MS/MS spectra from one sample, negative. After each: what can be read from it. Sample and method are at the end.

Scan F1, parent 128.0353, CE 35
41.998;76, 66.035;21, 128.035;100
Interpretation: Composition C5H6NO3-; not identified further. This scan alone may not settle the call. tR 514 s.
Peaks:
m/z 128.035 C5H6NO3- precursor
m/z 66.035 C4H4N- (loss of CH2O3)
m/z 41.998 CNO- (loss of C4H6O2)

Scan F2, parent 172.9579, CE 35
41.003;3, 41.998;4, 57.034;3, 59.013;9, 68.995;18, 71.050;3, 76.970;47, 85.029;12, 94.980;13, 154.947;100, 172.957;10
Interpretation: Reads as inorganic or metal-containing ion. tR 514 s.

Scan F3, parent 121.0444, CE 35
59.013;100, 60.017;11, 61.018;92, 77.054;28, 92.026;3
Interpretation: Mass differences fit CO2 to 77.054. No confident formula. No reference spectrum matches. tR 514 s.

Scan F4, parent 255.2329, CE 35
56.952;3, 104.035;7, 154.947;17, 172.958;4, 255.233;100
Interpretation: Tentative composition C16H31O2-. tR 514 s.

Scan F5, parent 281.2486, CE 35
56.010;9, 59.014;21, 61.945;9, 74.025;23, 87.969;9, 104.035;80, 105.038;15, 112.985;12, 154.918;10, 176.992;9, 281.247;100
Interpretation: Tentative composition C18H33O2-. This scan alone may not settle the call. Some main peaks are unassigned, so the spectrum may be mixed. tR 514 s.

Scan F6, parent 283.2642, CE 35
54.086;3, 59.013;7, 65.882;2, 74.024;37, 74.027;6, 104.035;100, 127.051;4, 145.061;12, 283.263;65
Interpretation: Composition C18H35O2-; not identified further. Some main peaks are unassigned, so the spectrum may be mixed. tR 515 s.

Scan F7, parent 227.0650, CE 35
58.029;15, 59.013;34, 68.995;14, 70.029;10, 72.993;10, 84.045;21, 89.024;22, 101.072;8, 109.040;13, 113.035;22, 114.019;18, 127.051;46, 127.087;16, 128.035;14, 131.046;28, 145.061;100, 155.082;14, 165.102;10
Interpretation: Small ions: 155.082 C7H11N2O2-, 145.061 C5H9N2O3-, 128.035 C5H6NO3-, 127.087 C6H11N2O-, 127.051 C5H7N2O2-, 114.019 C4H4NO3-, 113.035 C4H5N2O2-, 109.040 C5H5N2O-, 101.072 C4H9N2O-, 89.024 C3H5O3-, 84.045 C4H6NO-, 72.993 C2HO3-, 70.029 C3H4NO-, 59.013 C2H3O2-, 58.029 C2H4NO-. No confident formula. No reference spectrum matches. tR 516 s.

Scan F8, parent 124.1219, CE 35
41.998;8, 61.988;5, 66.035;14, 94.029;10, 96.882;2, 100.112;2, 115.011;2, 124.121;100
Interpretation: No confident formula. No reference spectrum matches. tR 517 s.

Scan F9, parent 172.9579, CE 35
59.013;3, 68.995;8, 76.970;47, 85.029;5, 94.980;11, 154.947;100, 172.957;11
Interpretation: Reads as inorganic or metal-containing ion. tR 518 s.

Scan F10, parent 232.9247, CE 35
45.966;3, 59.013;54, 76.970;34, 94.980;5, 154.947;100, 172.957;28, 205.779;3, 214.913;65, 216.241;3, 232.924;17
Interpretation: Reads as inorganic or metal-containing ion. tR 519 s.

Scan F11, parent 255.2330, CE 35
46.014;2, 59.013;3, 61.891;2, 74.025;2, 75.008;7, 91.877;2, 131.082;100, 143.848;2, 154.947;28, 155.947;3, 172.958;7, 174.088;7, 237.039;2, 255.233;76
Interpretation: Composition C16H31O2-; not identified further. Some main peaks are unassigned, so the spectrum may be mixed. tR 519 s.

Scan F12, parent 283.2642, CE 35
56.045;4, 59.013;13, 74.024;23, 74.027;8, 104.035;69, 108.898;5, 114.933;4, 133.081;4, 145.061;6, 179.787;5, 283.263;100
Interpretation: Composition C18H35O2-; not identified further. tR 519 s.

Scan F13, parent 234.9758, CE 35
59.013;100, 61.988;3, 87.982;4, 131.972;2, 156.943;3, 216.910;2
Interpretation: Small ions: 59.013 C2H3O2-. Tentative formulas, best first: C6H4ClN2O6-, score 0.20. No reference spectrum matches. tR 519 s.

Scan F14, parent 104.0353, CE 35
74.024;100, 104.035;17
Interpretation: Tentatively SERINE, NC(CO)C(=O)O (C3H7NO3, [M-H]-). Class: Carboxylic acids and derivatives. tR 520 s.
Structure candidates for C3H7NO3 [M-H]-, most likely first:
SERINE, NC(CO)C(=O)O 66%
something else 34%
Peaks:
m/z 104.035 C3H6NO3- precursor
m/z 74.024 C2H4NO2- (loss of CH2O)

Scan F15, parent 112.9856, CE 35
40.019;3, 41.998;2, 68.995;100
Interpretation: [M-H]- of C2HF3O2; a weak lead is Trifluoroacetic acid, O=C(O)C(F)(F)F or something close to it. tR 521 s.
Structure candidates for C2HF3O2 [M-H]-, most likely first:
Trifluoroacetic acid, O=C(O)C(F)(F)F 49%
something else 51%
Peaks:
m/z 68.995 CF3- (loss of CO2)

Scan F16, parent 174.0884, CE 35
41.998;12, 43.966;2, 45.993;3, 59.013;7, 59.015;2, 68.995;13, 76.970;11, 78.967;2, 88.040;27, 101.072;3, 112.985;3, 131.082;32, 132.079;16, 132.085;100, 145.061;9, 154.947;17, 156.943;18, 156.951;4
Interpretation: C6H12N3O3-; most likely C6H13N3O3 as [M-H]-. No structure assigned. Some main peaks are unassigned, so the spectrum may be mixed. tR 521 s.

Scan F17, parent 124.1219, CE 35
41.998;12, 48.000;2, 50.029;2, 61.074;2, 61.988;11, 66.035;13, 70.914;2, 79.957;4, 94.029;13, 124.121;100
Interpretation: No confident formula. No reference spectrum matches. tR 522 s.

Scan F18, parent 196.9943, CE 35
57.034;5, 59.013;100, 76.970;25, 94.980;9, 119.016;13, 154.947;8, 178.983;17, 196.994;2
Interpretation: Mass differences fit H2O to 178.983. Tentative formulas, best first: C5H9O4S2-, score 0.73. If right, neutral C5H10O4S2, [M-H]-. Assuming C5H9O4S2-: assigned ions: 178.983 C5H7O3S2-, 154.947 C2H3O4S2-, 119.016 C4H7O2S-, 94.980 CH3O3S-, 76.970 CHO2S-, 59.013 C2H3O2-, 57.034 C3H5O-. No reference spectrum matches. tR 522 s.

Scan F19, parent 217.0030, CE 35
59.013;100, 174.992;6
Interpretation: Small ions: 59.013 C2H3O2-. Tentative formulas, best first: C4H11O6P2-, score 0.31. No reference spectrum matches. tR 523 s.

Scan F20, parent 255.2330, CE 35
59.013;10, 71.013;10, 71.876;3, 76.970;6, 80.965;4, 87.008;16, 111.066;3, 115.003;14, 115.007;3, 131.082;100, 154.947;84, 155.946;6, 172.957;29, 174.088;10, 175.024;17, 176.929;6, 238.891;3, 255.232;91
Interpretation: Composition C16H31O2-; not identified further. This scan alone may not settle the call. Some main peaks are unassigned, so the spectrum may be mixed. tR 523 s.

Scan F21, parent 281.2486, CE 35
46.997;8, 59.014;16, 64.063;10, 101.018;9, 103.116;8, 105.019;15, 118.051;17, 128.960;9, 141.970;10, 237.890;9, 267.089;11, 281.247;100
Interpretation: Tentative composition C18H33O2-. This scan alone may not settle the call. tR 524 s.

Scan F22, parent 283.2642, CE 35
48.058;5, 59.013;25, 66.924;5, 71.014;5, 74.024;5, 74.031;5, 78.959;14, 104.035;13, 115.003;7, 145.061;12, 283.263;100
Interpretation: C18H35O2-; most likely C18H36O2 as [M-H]-. No structure assigned. tR 524 s.

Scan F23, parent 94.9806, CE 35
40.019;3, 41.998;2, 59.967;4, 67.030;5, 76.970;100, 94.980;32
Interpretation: Reads as inorganic or metal-containing ion. tR 525 s.

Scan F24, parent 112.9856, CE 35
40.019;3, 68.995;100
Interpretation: [M-H]- of C2HF3O2; a weak lead is Trifluoroacetic acid, O=C(O)C(F)(F)F or something close to it. tR 525 s.
Structure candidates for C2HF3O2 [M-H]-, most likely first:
Trifluoroacetic acid, O=C(O)C(F)(F)F 49%
something else 51%
Peaks:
m/z 68.995 CF3- (loss of CO2)

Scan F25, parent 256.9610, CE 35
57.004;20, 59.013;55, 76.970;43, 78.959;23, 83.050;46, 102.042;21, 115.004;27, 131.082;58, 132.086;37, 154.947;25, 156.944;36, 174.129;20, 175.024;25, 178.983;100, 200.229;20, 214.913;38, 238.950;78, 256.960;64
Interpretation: Reads as inorganic or metal-containing ion. This scan alone may not settle the call. The spectrum may be mixed. tR 525 s.

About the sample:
Organism or sample type: Homo sapiens
MS platform: Thermo Orbitrap Fusion Lumos Tribrid
Clinical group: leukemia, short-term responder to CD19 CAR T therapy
Method: HILIC negative
Material: bone marrow serum
Treatment: CD19 CAR T cell therapy
Time: day 28 after CAR T infusion
Sample: outcome: Short term responders
Dataset: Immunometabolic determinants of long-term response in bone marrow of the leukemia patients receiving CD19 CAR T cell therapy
